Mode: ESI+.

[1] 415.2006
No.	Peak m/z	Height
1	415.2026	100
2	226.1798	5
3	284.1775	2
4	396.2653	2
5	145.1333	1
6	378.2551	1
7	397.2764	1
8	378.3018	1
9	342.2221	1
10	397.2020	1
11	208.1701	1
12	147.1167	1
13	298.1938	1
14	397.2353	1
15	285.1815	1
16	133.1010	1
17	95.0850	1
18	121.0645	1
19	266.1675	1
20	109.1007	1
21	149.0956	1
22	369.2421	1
Low-mass fragments fit 149.0956 C10H13O+, 147.1167 C11H15+, 145.1333 C7H17N2O+, 133.1010 C10H13+, 121.0645 C8H9O+, 109.1007 C8H13+, 95.0850 C7H11+. Formula: undetermined. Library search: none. RT = 7.6 min

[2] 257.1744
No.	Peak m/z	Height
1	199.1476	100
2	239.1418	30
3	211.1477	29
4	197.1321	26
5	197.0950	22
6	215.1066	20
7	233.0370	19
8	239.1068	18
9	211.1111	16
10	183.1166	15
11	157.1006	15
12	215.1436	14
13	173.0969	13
Tentative composition C14H25O4+. This spectrum alone may not be enough to confirm it. RT = 7.7 min

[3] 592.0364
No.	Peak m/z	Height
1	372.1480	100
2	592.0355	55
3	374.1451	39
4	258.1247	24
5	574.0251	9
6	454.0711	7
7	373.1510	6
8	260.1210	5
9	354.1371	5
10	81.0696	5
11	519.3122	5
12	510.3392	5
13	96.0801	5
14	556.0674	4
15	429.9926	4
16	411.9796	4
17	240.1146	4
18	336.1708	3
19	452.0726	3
Low-mass fragments fit 96.0801 C6H10N+, 81.0696 C6H9+. Formula: undetermined. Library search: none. RT = 7.8 min

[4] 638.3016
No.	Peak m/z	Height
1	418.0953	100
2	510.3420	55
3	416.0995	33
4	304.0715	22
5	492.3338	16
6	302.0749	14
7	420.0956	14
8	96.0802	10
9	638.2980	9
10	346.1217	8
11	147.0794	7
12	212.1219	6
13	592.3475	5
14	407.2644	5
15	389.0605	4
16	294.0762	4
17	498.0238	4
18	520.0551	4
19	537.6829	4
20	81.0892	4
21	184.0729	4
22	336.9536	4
Low-mass fragments fit 147.0794 C10H11O+, 96.0802 C6H10N+. Formula: undetermined. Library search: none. RT = 7.9 min

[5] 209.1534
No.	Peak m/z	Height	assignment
1	209.1536	100	precursor
2	191.1066	2
3	149.0959	2	C10H13O+ (loss of C3H8O)
4	181.1013	2
5	194.1086	1
6	191.1428	1	C13H19O+ (loss of H2O)
7	163.1113	1	C11H15O+ (loss of C2H6O)
8	135.0800	1	C9H11O+ (loss of C4H10O)
9	167.0853	1
10	135.1166	1	C10H15+ (loss of C3H6O2)
11	191.0704	1
12	149.1323	1	C11H17+ (loss of C2H4O2)
13	181.1220	1	C11H17O2+ (loss of C2H4)
14	149.0594	1
15	107.0853	1	C8H11+
16	181.0861	1
17	121.1007	1	C9H13+ (loss of C4H8O2)
C13H21O2+; most likely C13H20O2 as [M+H]+. No structure assigned. RT = 8.2 min

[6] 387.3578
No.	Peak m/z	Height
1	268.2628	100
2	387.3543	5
Ranked ion formulas (unconfirmed): C22H47N2O3+ 0.51. If right, neutral C22H46N2O3, [M+H]+. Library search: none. RT = 8.2 min

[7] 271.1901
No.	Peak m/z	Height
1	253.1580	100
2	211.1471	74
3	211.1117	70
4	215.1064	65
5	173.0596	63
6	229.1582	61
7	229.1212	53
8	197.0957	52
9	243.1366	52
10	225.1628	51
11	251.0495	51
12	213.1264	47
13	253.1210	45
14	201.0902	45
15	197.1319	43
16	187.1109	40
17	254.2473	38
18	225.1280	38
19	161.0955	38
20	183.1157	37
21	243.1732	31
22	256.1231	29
Tentative composition C15H27O4+. This spectrum alone may not be enough to confirm it. RT = 8.3 min

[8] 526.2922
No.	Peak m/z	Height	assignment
1	508.2803	100	C27H43NO6P+ (loss of H2O)
2	410.3043	45
3	428.3141	32	C27H42NO3+ (loss of H3PO4)
4	526.2908	30	precursor
5	98.0959	26	C6H12N+
6	299.2001	15	C20H27O2+
7	112.1115	15	C7H14N+
8	490.2675	12
9	149.0624	9
10	121.0676	9
11	392.2937	8
12	346.1771	7	C16H29NO5P+
13	388.1854	6	C18H31NO6P+
14	308.1248	5	C12H23NO6P+
15	255.1731	5	C18H23O+
16	150.1272	5	C10H16N+
17	446.3265	4
18	181.0855	4
19	274.1792	4
20	87.0435	4
C27H45NO7P+; most likely C27H44NO7P as [M+H]+. No structure assigned. RT = 8.4 min

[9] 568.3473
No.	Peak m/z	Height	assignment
1	121.0641	100	C8H9O+
2	133.0853	88	C6H13O3+
3	105.0692	78	C8H9+
4	89.0590	75	C4H9O2+
5	269.1526	34	C18H21O2+
6	165.0905	33	C10H13O2+
7	550.3568	23
8	450.1926	22
9	240.2332	22
10	147.0803	21	C10H11O+
11	184.0744	19	C12H10NO+
12	225.1276	19
13	131.0859	18	C10H11+
14	209.1179	17
15	149.0965	16
16	177.1129	15
17	158.0812	15	C7H12NO3+
18	87.0442	15	C4H7O2+
19	209.1452	15
20	218.1017	14	C9H16NO5+
21	104.1071	13
22	196.2118	11
C30H50NO9+; most likely C30H46O9 as [M+NH4]+. No structure assigned. RT = 8.8 min.
Candidates for C30H46O9 [M+NH4]+, with the chance of each: CC(c1ccccc1)c1ccc(OCCOCCOCCOCCOCCOCCOCCOCCO)cc1 (in silico) (10%); something else (90%)

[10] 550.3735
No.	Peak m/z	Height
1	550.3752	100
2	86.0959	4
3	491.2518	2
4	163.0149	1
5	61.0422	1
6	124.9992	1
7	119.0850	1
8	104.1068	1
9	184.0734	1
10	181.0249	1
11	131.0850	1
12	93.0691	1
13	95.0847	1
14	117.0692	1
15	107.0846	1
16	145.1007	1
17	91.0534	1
Low-mass fragments fit 145.1007 C11H13+, 131.0850 C10H11+, 119.0850 C9H11+, 117.0692 C9H9+, 107.0846 C8H11+, 104.1068 C5H14NO+, 95.0847 C7H11+, 93.0691 C7H9+, 91.0534 C7H7+, 86.0959 C5H12N+. Commonly read as 104.1068 (choline), though other structures fit. Formula: undetermined. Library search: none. RT = 9.1 min

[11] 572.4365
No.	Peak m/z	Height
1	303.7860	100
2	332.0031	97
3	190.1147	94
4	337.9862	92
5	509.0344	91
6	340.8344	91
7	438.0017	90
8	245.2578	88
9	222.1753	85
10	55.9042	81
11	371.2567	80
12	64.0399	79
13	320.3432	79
Ion formula C28H62NO10+; adduct and structure open. A better scan would help confirm this. RT = 9.5 min

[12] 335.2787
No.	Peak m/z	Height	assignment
1	89.0592	100
2	133.0854	54
3	85.1007	27	C6H13+
4	71.0851	20	C5H11+
5	195.1223	19	C8H19O5+
6	107.0697	15	C4H11O3+
7	151.0962	11	C6H15O4+
8	177.1118	8
9	57.0695	8	C4H9+
10	130.0857	5
11	83.0850	4	C6H11+
12	317.2121	4
13	90.0625	3
Tentatively 2-[2-[2-(2-decoxyethoxy)ethoxy]ethoxy]ethanol, CCCCCCCCCCOCCOCCOCCOCCO or a related isomer (C18H38O5, [M+H]+). RT = 9.6 min.
Candidates for C18H38O5 [M+H]+, with the chance of each: 2-[2-[2-(2-decoxyethoxy)ethoxy]ethoxy]ethanol, CCCCCCCCCCOCCOCCOCCOCCO (69%); something else (31%)

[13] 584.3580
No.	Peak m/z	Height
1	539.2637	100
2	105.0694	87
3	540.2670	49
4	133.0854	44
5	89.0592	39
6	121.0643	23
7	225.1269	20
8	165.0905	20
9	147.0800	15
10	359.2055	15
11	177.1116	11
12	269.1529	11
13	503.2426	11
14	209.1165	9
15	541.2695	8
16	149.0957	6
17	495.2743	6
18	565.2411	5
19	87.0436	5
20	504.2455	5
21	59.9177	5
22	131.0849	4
Low-mass fragments fit 165.0905 C10H13O2+, 149.0957 C10H13O+, 133.0854 C6H13O3+, 121.0643 C8H9O+, 105.0694 C8H9+, 89.0592 C4H9O2+, 87.0436 C4H7O2+. Commonly read as 133.0854 (polyethylene glycol unit), 89.0592 (polyethylene glycol unit), though other structures fit. Formula: undetermined. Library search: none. RT = 9.7 min

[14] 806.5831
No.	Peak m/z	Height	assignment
1	89.0591	100	C4H9O2+
2	133.0853	85	C6H13O3+
3	177.1115	18	C8H17O4+
4	87.0436	17	C4H7O2+
5	85.1007	16	C6H13+
6	117.0905	13	C6H13O2+
7	131.0695	8	C6H11O3+
8	107.0698	8	C4H11O3+
9	184.0725	8
10	130.0863	7
11	155.1794	5	C11H23+
12	71.0856	4	C5H11+
13	175.0966	4	C8H15O4+
14	155.0704	3
15	105.0694	3
16	221.1375	3
C39H84NO15+; most likely C39H80O15 as [M+NH4]+. No structure assigned. Likely class: Organooxygen compounds. RT = 9.8 min.
Candidates for C39H80O15 [M+NH4]+, with the chance of each: CCCCCCCCCCCOCCOCCOCCOCCOCCOCCOCCOCCOCCOCCOCCOCCOCCOCCO (30%); something else (70%)

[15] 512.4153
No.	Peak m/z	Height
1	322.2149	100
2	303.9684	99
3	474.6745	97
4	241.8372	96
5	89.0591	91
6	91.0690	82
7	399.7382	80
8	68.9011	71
Ion formula C26H58NO8+; adduct and structure open. A better scan would help confirm this. RT = 10.2 min

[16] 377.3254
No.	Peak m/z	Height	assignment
1	89.0592	100
2	133.0853	70
3	345.2412	61
4	195.1221	46	C8H19O5+
5	303.2310	37
6	71.0851	31	C5H11+
7	85.1007	28	C6H13+
8	151.0959	17	C6H15O4+
9	107.0697	17	C4H11O3+
10	57.0695	13	C4H9+
11	317.2467	13
12	177.1119	12
13	130.0859	8
14	109.1005	4	C8H13+
15	111.1163	3
16	69.0695	3
Tentatively 2-[2-[2-(2-tridecoxyethoxy)ethoxy]ethoxy]ethanol, CCCCCCCCCCCCCOCCOCCOCCOCCO or a related isomer (C21H44O5, [M+H]+). Likely class: Organooxygen compounds. RT = 10.4 min.
Candidates for C21H44O5 [M+H]+, with the chance of each: 2-[2-[2-(2-tridecoxyethoxy)ethoxy]ethoxy]ethanol, CCCCCCCCCCCCCOCCOCCOCCOCCO (55%); something else (45%)

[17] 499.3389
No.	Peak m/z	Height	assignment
1	89.0592	100
2	145.1219	56	C8H17O2+
3	243.0979	23	C13H16NaO3+
4	133.1010	15	C10H13+
5	109.1010	14	C8H13+
6	121.1008	14	C9H13+
7	95.0854	13	C7H11+
8	137.0954	11	C9H13O+
9	147.1164	11	C11H15+
10	101.0957	11	C6H13O+
11	149.0957	10	C10H13O+
12	135.0802	10	C9H11O+
13	481.3309	10
14	145.1012	10	C11H13+
15	81.0695	10	C6H9+
16	159.1165	10	C12H15+
17	185.1330	9
18	107.0854	9	C8H11+
19	213.1274	9	C15H17O+
20	171.1163	8	C13H15+
21	245.1538	8
22	123.1162	8	C9H15+
Tentative composition C29H48NaO5+. RT = 10.5 min

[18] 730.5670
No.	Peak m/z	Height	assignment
1	59.0487	100	C3H7O+
2	173.1529	50	C10H21O2+
3	115.1111	41	C7H15O+
4	117.0904	32	C6H13O2+
5	101.0954	9	C6H13O+
6	184.0730	8
7	89.0593	7	C4H9O2+
8	133.0851	7	C6H13O3+
9	115.0745	7	C6H11O2+
10	57.0696	7	C4H9+
11	117.0540	6	C5H9O3+
12	99.0799	5	C6H11O+
13	103.0382	4	C4H7O3+
14	97.1010	4
15	145.1009	3
16	121.1001	3
17	100.0750	3
C37H80NO12+; most likely C37H76O12 as [M+NH4]+. No structure assigned. Likely class: Organooxygen compounds. RT = 10.6 min.
Candidates for C37H76O12 [M+NH4]+, with the chance of each: CCCCOCC(C)OCC(C)OCC(C)OCC(C)OCC(C)OCC(C)OCC(C)OCC(C)OCC(C)OCC(C)OCC(C)O (35%); CCCCOC(C)COC(C)COC(C)COC(C)COC(C)COC(C)COC(C)COC(C)COC(C)COC(C)COC(C)CO (20%); CCCCOCCCOCCCOCCCOCCCOCCCOCCCOCCCOCCCOCCCOCCCOCCCO (3%); something else (42%)

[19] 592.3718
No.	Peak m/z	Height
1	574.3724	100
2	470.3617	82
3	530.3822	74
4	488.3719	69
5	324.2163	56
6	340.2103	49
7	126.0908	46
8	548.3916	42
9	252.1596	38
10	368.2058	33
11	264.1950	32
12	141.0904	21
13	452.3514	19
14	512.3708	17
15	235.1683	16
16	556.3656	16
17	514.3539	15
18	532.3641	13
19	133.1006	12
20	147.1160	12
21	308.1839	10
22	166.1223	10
Low-mass fragments fit 166.1223 C10H16NO+, 147.1160 C11H15+, 141.0904 C8H13O2+, 133.1006 C10H13+, 126.0908 C7H12NO+. Formula: undetermined. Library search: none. RT = 11.2 min

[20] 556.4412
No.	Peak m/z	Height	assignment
1	89.0591	100	C4H9O2+
2	133.0853	91	C6H13O3+
3	177.1115	28	C8H17O4+
4	85.1006	21	C6H13+
5	71.0850	20	C5H11+
6	107.0695	11	C4H11O3+
7	57.0694	9	C4H9+
8	130.0850	9
9	117.0899	7	C6H13O2+
10	87.0431	5	C4H7O2+
11	371.2257	5	C16H35O9+
12	257.2469	5	C16H33O2+
13	97.1005	5	C7H13+
14	99.1161	4	C7H15+
15	232.8397	3
16	169.1937	3
17	73.0641	3
18	271.2094	3
[M+NH4]+ of C28H58O9; probably Octaethylene glycol monododecyl ether, CCCCCCCCCCCCOCCOCCOCCOCCOCCOCCOCCOCCO or a near isomer. Likely class: Organooxygen compounds. RT = 11.3 min.
Candidates for C28H58O9 [M+NH4]+, with the chance of each: Octaethylene glycol monododecyl ether, CCCCCCCCCCCCOCCOCCOCCOCCOCCOCCOCCOCCO (73%); something else (27%)

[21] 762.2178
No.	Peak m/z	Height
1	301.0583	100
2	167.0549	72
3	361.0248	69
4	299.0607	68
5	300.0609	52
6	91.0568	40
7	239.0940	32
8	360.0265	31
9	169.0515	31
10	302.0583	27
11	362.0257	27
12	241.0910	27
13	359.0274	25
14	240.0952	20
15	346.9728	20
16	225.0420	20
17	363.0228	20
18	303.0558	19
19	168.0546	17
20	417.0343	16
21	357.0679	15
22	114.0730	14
Low-mass fragments fit 168.0546 C10H6N3+. Formula: undetermined. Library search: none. RT = 11.6 min

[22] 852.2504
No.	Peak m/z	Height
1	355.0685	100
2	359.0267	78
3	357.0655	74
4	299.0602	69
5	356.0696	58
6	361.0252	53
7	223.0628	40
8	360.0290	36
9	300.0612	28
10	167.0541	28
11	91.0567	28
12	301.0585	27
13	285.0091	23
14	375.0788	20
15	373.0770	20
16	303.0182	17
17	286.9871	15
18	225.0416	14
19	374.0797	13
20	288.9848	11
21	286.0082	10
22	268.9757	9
Likely siloxane background ion. RT = 12.8 min

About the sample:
Source given for the study: environmental samples
Acquired on: LTQ Orbitrap Elite
Method: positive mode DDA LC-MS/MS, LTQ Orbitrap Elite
Material: seawater dissolved organic matter
Setting: coastal pier, diel sampling
Extract: PPL solid-phase extraction
Project: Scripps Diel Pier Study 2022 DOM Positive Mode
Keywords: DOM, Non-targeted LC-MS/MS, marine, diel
